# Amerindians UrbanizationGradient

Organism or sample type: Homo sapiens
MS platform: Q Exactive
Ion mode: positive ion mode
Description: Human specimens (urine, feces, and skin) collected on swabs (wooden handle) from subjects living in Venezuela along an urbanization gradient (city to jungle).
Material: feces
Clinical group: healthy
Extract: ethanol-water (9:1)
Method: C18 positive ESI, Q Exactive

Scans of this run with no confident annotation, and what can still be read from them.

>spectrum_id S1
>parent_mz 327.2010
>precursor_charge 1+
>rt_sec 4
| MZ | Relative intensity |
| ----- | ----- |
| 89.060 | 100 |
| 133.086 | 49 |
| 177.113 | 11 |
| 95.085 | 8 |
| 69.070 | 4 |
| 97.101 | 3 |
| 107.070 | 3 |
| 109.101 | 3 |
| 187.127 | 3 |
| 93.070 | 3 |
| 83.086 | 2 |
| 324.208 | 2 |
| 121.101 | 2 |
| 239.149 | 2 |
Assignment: Tentatively heptaethylene glycol, OCCOCCOCCOCCOCCOCCOCCO (C14H30O8, [M+H]+).
Possible structures for C14H30O8 [M+H]+ (probability): heptaethylene glycol, OCCOCCOCCOCCOCCOCCOCCO: 0.67; other: 0.33
Assigned peaks: 177.113 C8H17O4+; 133.086 C6H13O3+; 95.085 C7H11+; 89.060 C4H9O2+

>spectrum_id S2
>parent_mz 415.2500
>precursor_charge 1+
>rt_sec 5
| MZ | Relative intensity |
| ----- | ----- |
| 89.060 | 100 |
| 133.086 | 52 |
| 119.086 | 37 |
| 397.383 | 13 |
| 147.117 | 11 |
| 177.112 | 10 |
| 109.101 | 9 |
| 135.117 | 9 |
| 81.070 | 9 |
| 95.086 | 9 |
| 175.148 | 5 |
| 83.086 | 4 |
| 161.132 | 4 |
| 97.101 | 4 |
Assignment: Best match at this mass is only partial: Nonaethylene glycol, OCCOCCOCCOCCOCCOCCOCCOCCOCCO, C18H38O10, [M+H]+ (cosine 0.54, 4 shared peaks). Ranked ion formulas (unconfirmed): C22H39O5S+, score 0.17; C25H35O5+, score 0.10. Small ions: 147.117 C11H15+, 135.117 C10H15+, 119.086 C9H11+, 109.101 C8H13+, 95.086 C7H11+, 89.060 C4H9O2+, 81.070 C6H9+. Often a marker: 89.060 (polyethylene glycol unit); isomers are possible.

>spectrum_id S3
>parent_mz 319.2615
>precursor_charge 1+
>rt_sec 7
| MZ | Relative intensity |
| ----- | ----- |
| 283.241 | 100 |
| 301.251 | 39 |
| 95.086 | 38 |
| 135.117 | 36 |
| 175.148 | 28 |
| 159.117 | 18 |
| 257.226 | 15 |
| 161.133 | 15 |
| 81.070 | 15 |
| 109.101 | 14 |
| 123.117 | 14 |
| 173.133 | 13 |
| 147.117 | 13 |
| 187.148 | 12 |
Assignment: [M+H]+ of C21H34O2; a weak lead is 3alpha-hydroxy-5alpha-pregnan-20-one, CC(=O)C1CCC2C3CCC4CC(O)CCC4(C)C3CCC12C or something close to it.
Possible structures for C21H34O2 [M+H]+ (probability): 3alpha-hydroxy-5alpha-pregnan-20-one, CC(=O)C1CCC2C3CCC4CC(O)CCC4(C)C3CCC12C: 0.18; CC(=O)C1CCC2C3CCC4CC(C)(O)CCC4C3CCC12C: 0.06; CC(=O)C1CCC2C3CCC4(C)CC(O)CCC4C3CCC12C: 0.04; CC=C1CCC2C3CCC4CC(O)CCC4(C)C3C(O)CC12C: 0.03; other: 0.69
Assigned peaks: 301.251 C21H33O+; 283.241 C21H31+; 257.226 C19H29+; 187.148 C14H19+; 175.148 C13H19+; 173.133 C13H17+; 161.133 C12H17+; 159.117 C12H15+; 147.117 C11H15+; 135.117 C10H15+; 123.117 C9H15+; 109.101 C8H13+; 95.086 C7H11+; 81.070 C6H9+

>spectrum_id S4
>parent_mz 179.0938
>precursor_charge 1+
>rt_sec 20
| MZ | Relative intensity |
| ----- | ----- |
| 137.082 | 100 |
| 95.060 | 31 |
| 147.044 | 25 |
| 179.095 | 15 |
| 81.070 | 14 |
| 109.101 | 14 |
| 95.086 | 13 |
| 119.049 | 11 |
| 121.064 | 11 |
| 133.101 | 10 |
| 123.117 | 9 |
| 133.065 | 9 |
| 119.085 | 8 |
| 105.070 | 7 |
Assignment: Tentative composition C8H11N4O+. This scan alone may not settle the call.
Assigned peaks: 179.095 precursor; 137.082 C6H9N4+; 95.060 C5H7N2+; 81.070 C6H9+

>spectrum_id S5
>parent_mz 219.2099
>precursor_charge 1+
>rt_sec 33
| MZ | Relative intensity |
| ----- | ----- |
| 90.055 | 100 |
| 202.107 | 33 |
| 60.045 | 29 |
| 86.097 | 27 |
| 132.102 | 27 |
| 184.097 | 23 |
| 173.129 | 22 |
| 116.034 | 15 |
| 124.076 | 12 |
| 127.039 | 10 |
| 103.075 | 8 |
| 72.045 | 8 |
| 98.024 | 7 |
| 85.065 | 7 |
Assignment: Unknown.

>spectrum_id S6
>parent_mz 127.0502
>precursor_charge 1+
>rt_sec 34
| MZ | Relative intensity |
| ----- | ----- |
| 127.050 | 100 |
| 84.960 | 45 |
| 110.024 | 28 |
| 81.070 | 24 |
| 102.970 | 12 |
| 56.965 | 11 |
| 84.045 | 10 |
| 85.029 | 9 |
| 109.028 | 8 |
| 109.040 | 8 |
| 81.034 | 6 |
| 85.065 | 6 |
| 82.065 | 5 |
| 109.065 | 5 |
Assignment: Ion formula C5H7N2O2+; adduct and structure open.

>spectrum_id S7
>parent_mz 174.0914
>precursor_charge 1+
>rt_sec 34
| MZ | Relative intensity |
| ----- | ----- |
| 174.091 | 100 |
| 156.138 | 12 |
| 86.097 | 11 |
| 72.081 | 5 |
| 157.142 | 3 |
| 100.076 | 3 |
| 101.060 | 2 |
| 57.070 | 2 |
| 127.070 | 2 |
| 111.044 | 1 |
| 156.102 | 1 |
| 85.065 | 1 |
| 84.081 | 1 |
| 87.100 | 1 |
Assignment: Tentative composition C11H12NO+. The call may need more than this one scan.

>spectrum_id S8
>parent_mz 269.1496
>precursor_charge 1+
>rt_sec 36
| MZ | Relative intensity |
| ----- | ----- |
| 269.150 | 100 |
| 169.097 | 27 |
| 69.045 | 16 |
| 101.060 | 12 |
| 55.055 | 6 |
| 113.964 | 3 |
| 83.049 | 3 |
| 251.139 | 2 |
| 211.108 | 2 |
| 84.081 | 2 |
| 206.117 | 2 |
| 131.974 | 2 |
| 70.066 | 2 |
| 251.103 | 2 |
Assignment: Tentative composition C13H21N2O4+. This scan alone may not settle the call.
Assigned peaks: 269.150 precursor; 251.139 C13H19N2O3+; 211.108 C10H15N2O3+; 206.117 C12H16NO2+; 169.097 C8H13N2O2+; 101.060 C5H9O2+; 84.081 C5H10N+; 83.049 C5H7O+; 70.066 C4H8N+; 69.045 C3H5N2+; 55.055 C4H7+
